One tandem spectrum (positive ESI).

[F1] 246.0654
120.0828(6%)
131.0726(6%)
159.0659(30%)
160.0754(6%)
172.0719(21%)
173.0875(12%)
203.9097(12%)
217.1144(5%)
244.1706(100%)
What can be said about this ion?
Ion formula C13H9N3NaO+; adduct and structure open. This ion alone may not settle the call. Much of the strong signal is not assigned to this ion. Retention 186 s.

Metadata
Species: Pseudomonas aeruginosa
Acquired on: microTOF LC
Preparation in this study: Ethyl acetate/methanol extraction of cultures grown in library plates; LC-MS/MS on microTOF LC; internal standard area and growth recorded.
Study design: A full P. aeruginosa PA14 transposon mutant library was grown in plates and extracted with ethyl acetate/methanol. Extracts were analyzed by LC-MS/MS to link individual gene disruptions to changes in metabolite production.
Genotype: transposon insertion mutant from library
Strain: PA14
Extract: ethyl acetate/methanol
Project: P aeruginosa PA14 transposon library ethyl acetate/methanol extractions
